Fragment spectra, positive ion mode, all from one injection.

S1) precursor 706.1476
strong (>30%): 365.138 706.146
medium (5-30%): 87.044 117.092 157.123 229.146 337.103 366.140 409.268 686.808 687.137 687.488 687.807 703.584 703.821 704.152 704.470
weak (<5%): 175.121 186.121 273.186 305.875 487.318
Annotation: Fragments with one fitting formula: 157.123 C9H17O2+, 87.044 C4H7O2+. It comes off at 622 s.

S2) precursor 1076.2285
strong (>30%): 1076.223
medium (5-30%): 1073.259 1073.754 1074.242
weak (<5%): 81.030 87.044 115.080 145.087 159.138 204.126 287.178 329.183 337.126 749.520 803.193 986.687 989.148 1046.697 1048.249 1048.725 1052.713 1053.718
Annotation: Fragments with one fitting formula: 159.138 C9H19O2+, 87.044 C4H7O2+. It comes off at 640 s.

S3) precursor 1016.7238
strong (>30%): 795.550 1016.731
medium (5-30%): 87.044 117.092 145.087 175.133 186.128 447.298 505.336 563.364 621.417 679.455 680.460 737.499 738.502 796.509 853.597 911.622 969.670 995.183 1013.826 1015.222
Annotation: Fragments with one fitting formula: 145.087 C7H13O3+, 87.044 C4H7O2+. It comes off at 620 s.

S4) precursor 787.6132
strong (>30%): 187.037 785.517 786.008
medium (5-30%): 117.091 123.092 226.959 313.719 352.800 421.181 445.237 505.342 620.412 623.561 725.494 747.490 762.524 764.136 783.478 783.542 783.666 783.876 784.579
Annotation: Fragments with one fitting formula: 123.092 C7H11N2+, 117.091 C6H13O2+. It comes off at 639 s.

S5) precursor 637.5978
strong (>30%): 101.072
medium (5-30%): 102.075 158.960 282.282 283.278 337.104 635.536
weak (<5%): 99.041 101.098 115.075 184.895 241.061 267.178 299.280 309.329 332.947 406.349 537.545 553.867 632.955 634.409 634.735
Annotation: Likely inorganic or metal-containing ion. A better scan would help confirm this. Estimated probability 0.74. It comes off at 626 s.

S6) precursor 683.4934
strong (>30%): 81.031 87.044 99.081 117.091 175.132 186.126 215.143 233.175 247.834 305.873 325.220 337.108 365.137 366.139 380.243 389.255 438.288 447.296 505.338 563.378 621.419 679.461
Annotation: Ion formula probably C35H71O12+. It comes off at 613 s.

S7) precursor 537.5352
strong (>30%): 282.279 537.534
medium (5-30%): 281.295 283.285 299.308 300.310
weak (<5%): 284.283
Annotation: [M+H]+ of C34H68N2O2; a weak lead is N-[2-(hexadecanoylamino)ethyl]hexadecanamide, CCCCCCCCCCCCCCCC(=O)NCCNC(=O)CCCCCCCCCCCCCCC or something close to it. Class: Fatty Acyls. Estimated probability 0.68. It comes off at 626 s.
Peak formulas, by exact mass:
537.534 precursor
282.279 C18H36NO+
281.295 C18H37N2+
Ranked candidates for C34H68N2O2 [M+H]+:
N-[2-(hexadecanoylamino)ethyl]hexadecanamide, CCCCCCCCCCCCCCCC(=O)NCCNC(=O)CCCCCCCCCCCCCCC: 0.68
other: 0.32

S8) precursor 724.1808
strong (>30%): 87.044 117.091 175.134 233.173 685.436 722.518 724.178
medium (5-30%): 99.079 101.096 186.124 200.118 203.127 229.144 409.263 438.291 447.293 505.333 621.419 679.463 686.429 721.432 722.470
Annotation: Fragments with one fitting formula: 117.091 C6H13O2+, 87.044 C4H7O2+. It comes off at 646 s.

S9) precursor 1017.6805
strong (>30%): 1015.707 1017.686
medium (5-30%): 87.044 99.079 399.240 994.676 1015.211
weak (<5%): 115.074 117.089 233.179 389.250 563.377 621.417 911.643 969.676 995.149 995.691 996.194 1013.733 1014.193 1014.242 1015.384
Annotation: Precursor loses CH4S to 969.676. Fragments with one fitting formula: 87.044 C4H7O2+. It comes off at 612 s.

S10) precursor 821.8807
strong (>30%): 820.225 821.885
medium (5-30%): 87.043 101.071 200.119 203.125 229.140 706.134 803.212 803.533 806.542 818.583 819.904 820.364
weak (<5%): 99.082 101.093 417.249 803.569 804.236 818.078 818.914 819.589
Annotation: Fragments with one fitting formula: 101.071 C4H9N2O+, 87.043 C4H7O2+. It comes off at 635 s.

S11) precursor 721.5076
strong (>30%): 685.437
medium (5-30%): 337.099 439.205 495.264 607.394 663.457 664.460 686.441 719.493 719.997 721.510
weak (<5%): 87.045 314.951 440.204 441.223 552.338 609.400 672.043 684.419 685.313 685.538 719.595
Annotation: Ion formula probably C44H70N2O4P+. Another ion of the same compound would help confirm this. Some main peaks are unassigned, so the spectrum may be mixed. It comes off at 614 s.

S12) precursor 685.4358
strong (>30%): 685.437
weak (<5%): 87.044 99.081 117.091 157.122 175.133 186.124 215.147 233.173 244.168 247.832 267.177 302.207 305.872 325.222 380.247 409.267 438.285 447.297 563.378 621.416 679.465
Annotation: Ion formula probably C42H63NaO4P+. Another ion of the same compound would help confirm this. It comes off at 618 s.

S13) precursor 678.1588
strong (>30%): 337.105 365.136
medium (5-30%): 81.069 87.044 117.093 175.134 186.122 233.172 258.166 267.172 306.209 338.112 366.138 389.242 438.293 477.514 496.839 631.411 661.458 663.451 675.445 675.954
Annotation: Fragments with one fitting formula: 87.044 C4H7O2+, 81.069 C6H9+. It comes off at 614 s.

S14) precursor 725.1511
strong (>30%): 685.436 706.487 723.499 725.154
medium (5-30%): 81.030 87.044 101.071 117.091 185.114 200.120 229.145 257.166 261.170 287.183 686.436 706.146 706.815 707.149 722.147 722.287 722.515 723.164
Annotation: Fragments with one fitting formula: 117.091 C6H13O2+, 101.071 C4H9N2O+, 87.044 C4H7O2+. It comes off at 638 s.

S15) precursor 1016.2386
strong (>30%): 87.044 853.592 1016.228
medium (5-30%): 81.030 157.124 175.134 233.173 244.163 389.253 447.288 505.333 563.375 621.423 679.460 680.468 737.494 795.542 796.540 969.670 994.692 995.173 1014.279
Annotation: Fragments with one fitting formula: 87.044 C4H7O2+. It comes off at 618 s.

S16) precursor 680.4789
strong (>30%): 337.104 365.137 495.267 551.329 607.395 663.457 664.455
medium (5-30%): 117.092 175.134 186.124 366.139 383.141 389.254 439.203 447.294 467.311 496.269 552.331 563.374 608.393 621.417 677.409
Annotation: Ion formula probably C42H67NO4P+. A better scan would help confirm this. It comes off at 617 s.

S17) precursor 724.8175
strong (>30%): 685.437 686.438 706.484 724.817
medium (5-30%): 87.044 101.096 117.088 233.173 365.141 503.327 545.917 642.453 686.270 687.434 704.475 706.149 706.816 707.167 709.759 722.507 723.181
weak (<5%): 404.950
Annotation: Fragments with one fitting formula: 101.096 C6H13O+, 87.044 C4H7O2+. It comes off at 636 s.

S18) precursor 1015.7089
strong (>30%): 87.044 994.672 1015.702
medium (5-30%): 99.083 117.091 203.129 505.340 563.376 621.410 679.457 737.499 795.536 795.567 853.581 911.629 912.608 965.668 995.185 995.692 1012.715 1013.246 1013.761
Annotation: Fragments with one fitting formula: 117.091 C6H13O2+, 87.044 C4H7O2+. It comes off at 613 s.

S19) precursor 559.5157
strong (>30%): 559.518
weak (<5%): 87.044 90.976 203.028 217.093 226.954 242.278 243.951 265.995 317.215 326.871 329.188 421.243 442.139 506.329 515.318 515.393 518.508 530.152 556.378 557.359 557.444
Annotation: Ion formula probably C34H68N2NaO2+. Another ion of the same compound would help confirm this. It comes off at 624 s.

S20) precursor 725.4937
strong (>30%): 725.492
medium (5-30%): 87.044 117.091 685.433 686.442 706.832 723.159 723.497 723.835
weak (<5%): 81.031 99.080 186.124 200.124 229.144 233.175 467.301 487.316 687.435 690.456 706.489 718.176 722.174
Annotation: Precursor loses H2O + NH3 to 690.456. Fragments with one fitting formula: 117.091 C6H13O2+, 99.080 C6H11O+, 87.044 C4H7O2+. It comes off at 643 s.

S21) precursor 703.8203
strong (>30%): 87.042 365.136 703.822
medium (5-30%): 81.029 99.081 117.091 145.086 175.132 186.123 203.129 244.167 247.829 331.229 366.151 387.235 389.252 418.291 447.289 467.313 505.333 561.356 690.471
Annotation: Fragments with one fitting formula: 145.086 C7H13O3+, 117.091 C6H13O2+, 99.081 C6H11O+. It comes off at 626 s.

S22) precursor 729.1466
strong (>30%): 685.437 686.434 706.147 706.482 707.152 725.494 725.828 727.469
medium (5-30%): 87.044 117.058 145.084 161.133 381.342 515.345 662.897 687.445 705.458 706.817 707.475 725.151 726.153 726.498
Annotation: Fragments with one fitting formula: 161.133 C12H17+, 87.044 C4H7O2+. It comes off at 636 s.

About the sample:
Sample origin: Homo sapiens
Acquired on: maXis
Material: feces
Title: Danone fermentation study
Keywords: fecal, fermentation, fermented foods
